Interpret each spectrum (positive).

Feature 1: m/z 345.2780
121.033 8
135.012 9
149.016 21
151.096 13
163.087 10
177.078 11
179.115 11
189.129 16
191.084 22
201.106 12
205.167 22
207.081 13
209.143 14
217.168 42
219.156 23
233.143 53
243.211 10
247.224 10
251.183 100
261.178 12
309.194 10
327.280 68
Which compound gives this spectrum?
Ion formula C23H37O2+; adduct and structure open. A better scan would help confirm this. Much of the strong signal is not assigned to this ion. It comes off at 33.8 min.

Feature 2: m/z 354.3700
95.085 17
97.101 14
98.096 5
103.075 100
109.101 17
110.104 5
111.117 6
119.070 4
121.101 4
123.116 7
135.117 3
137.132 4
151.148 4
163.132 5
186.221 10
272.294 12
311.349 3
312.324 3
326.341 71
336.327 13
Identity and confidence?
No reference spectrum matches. No formula scored well. Losses from the precursor: C2H4 to 326.341. Small ions: 123.116 C9H15+, 111.117 C8H15+, 109.101 C8H13+, 97.101 C7H13+, 95.085 C7H11+. It comes off at 33.9 min.

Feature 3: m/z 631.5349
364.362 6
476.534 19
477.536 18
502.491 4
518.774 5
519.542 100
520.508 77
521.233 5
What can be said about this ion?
Likely inorganic or metal-containing ion. A better scan would help confirm this. It comes off at 34.0 min.

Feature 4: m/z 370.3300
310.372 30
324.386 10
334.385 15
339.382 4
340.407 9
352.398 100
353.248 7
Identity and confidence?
Tentative composition C22H44NO3+. A better scan would help confirm this. Much of the strong signal is not assigned to this ion. It comes off at 34.0 min.

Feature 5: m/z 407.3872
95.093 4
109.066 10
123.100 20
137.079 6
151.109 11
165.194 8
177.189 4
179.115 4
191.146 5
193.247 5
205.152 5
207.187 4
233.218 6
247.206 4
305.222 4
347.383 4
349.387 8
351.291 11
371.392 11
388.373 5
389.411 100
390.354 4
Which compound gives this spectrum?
Ion formula C27H51O2+; adduct and structure open. A better scan would help confirm this. Much of the strong signal is not assigned to this ion. It comes off at 34.9 min.

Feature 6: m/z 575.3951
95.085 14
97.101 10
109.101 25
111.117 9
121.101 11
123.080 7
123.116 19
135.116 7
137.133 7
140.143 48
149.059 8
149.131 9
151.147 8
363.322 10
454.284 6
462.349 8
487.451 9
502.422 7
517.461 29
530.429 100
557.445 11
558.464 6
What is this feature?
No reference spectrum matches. No formula scored well. Small ions: 151.147 C11H19+, 140.143 C9H18N+, 137.133 C10H17+, 135.116 C10H15+, 123.116 C9H15+, 121.101 C9H13+, 111.117 C8H15+, 109.101 C8H13+, 97.101 C7H13+, 95.085 C7H11+. It comes off at 34.4 min.

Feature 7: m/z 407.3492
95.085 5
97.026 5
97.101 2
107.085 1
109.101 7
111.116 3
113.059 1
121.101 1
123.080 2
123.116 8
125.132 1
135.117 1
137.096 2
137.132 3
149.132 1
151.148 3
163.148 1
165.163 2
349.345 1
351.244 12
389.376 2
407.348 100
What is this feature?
Tentative composition C24H48NaO3+. It comes off at 33.8 min.
Assigned peaks: 95.085 C7H11+; 97.026 C3H6NaO2+; 97.101 C7H13+; 107.085 C8H11+; 109.101 C8H13+; 111.116 C8H15+; 113.059 C6H9O2+; 121.101 C9H13+; 123.080 C8H11O+; 123.116 C9H15+; 125.132 C9H17+; 135.117 C10H15+; 137.096 C9H13O+; 137.132 C10H17+; 149.132 C11H17+; 151.148 C11H19+; 163.148 C12H19+; 165.163 C12H21+; 407.348 C24H48NaO3+ precursor

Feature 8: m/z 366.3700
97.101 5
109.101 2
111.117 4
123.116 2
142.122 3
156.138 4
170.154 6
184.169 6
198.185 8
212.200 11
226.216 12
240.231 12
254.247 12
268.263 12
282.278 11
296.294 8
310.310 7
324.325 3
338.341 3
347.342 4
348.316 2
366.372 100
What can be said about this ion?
[M+H]+ of C24H47NO; a weak lead is N-pentylnonadec-9-enamide, CCCCCCCCCC=CCCCCCCCC(=O)NCCCCC or something close to it. It comes off at 34.5 min.
Assigned peaks: 97.101 C7H13+; 109.101 C8H13+; 111.117 C8H15+; 123.116 C9H15+; 142.122 C8H16NO+; 156.138 C9H18NO+; 170.154 C10H20NO+; 184.169 C11H22NO+; 198.185 C12H24NO+; 212.200 C13H26NO+; 226.216 C14H28NO+; 240.231 C15H30NO+; 254.247 C16H32NO+; 268.263 C17H34NO+; 282.278 C18H36NO+; 296.294 C19H38NO+; 310.310 C20H40NO+; 324.325 C21H42NO+; 338.341 C22H44NO+; 366.372 C24H48NO+ precursor

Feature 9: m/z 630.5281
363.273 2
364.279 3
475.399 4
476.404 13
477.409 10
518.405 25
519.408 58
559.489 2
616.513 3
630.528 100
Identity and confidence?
Likely inorganic or metal-containing ion. A better scan would help confirm this. It comes off at 35.2 min.

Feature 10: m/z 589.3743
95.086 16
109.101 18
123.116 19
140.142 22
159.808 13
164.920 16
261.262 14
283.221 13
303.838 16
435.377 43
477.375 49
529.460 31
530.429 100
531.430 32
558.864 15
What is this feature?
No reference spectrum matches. No formula scored well. Small ions: 140.142 C9H18N+, 123.116 C9H15+, 109.101 C8H13+, 95.086 C7H11+. It comes off at 34.4 min.

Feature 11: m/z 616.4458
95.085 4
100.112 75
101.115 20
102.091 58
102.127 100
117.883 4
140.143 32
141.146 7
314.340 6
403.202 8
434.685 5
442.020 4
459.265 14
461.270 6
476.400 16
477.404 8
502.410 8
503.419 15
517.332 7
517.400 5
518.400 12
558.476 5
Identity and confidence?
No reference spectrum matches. Ranked ion formulas (unconfirmed): C37H63NO4P+, score 0.14. Small ions: 140.143 C9H18N+, 102.127 C6H16N+, 100.112 C6H14N+. It comes off at 33.7 min.

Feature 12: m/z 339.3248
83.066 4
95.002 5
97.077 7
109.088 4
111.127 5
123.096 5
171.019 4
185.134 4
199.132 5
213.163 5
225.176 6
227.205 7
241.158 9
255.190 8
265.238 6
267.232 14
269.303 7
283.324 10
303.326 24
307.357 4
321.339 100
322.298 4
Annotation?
Tentative composition C22H43O2+. Much of the strong signal is not assigned to this ion. It comes off at 35.2 min.

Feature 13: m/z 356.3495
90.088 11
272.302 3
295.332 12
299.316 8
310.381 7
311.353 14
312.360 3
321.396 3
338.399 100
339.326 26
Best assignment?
Tentative composition C22H46NO2+. Much of the strong signal is not assigned to this ion. It comes off at 34.0 min.

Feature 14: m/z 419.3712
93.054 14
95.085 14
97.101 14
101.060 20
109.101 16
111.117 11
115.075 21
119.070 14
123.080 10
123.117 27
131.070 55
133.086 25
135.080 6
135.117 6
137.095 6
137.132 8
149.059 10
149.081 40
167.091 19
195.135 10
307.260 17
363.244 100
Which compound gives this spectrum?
Ion C24H51O5+, likely [M+H]+ of C24H50O5; structure open. It comes off at 35.0 min.
Chance of each structure for C24H50O5 [M+H]+: CC(C)CCCCCCCCCCCCCCCOCC(O)COCC(O)CO, p=0.19; 3-(2-hydroxy-3-octadecoxypropoxy)propane-1,2-diol, CCCCCCCCCCCCCCCCCCOCC(O)COCC(O)CO, p=0.09; other, p=0.72
Assigned peaks: 93.054 C3H9O3+; 95.085 C7H11+; 97.101 C7H13+; 101.060 C5H9O2+; 109.101 C8H13+; 111.117 C8H15+; 115.075 C6H11O2+; 119.070 C5H11O3+; 123.080 C8H11O+; 123.117 C9H15+; 131.070 C6H11O3+; 135.080 C9H11O+; 135.117 C10H15+; 137.095 C9H13O+; 137.132 C10H17+; 149.081 C6H13O4+; 167.091 C6H15O5+

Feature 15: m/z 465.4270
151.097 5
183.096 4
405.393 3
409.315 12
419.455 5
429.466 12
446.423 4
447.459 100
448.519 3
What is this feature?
Ion formula C30H57O3+; adduct and structure open. A better scan would help confirm this. Much of the strong signal is not assigned to this ion. It comes off at 34.9 min.

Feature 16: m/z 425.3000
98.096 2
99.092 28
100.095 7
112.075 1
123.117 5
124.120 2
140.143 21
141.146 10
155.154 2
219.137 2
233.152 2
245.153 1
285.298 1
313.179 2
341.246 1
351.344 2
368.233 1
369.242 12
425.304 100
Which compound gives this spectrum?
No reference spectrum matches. No formula scored well. Small ions: 155.154 C9H19N2+, 140.143 C9H18N+, 123.117 C9H15+, 99.092 C5H11N2+, 98.096 C6H12N+. It comes off at 34.8 min.

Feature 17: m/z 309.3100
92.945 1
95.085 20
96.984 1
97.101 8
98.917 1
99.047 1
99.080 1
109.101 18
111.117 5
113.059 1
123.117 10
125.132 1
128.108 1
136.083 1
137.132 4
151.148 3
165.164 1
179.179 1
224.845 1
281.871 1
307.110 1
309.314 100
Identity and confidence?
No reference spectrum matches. No formula scored well. Small ions: 109.101 C8H13+, 99.080 C6H11O+, 97.101 C7H13+, 95.085 C7H11+. It comes off at 34.5 min.

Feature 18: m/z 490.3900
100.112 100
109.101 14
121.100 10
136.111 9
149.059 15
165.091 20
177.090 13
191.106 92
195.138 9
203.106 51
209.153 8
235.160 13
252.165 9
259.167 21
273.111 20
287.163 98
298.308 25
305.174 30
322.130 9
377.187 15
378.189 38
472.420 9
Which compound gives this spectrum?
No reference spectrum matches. No formula scored well. Small ions: 136.111 C9H14N+, 121.100 C9H13+, 109.101 C8H13+, 100.112 C6H14N+. It comes off at 34.4 min.

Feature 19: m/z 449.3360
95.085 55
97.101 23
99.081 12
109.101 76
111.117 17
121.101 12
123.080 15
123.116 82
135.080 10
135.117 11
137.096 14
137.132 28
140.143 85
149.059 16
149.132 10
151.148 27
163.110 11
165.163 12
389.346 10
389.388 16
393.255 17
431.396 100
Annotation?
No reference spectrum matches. No formula scored well. Small ions: 165.163 C12H21+, 151.148 C11H19+, 149.132 C11H17+, 140.143 C9H18N+, 137.132 C10H17+, 135.117 C10H15+, 123.116 C9H15+, 121.101 C9H13+, 111.117 C8H15+, 109.101 C8H13+, 99.081 C6H11O+, 97.101 C7H13+, 95.085 C7H11+. It comes off at 34.8 min.

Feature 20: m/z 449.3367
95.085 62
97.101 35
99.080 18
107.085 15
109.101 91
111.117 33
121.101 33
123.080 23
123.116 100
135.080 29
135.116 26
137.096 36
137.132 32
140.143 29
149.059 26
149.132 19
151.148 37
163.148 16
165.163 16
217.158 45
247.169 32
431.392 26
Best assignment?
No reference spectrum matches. Ranked ion formulas (unconfirmed): C26H45N2O4+, score 0.24. Small ions: 165.163 C12H21+, 163.148 C12H19+, 151.148 C11H19+, 149.132 C11H17+, 140.143 C9H18N+, 137.132 C10H17+, 135.116 C10H15+, 123.116 C9H15+, 121.101 C9H13+, 111.117 C8H15+, 109.101 C8H13+, 107.085 C8H11+, 97.101 C7H13+, 95.085 C7H11+. It comes off at 33.8 min.

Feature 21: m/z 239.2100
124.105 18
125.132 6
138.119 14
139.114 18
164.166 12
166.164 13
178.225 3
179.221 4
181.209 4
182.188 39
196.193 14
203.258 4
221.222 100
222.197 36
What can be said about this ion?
Ion formula C14H27N2O+; adduct and structure open. A better scan would help confirm this. Much of the strong signal is not assigned to this ion. It comes off at 33.7 min.

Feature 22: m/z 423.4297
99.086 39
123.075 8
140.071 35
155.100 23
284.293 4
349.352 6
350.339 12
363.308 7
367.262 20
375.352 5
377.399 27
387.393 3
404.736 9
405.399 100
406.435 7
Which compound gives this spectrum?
Tentative composition C27H55N2O+. A better scan would help confirm this. It comes off at 34.3 min.

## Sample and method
Organism: Homo sapiens
Acquired on: LTQ Orbitrap Velos
Sample metadata: material: primary human airway epithelial cells; treatment: mock infection; method: lipidomics LC-MS/MS positive mode, HSS T3 column, LTQ Orbitrap Velos; time: 0 h
Data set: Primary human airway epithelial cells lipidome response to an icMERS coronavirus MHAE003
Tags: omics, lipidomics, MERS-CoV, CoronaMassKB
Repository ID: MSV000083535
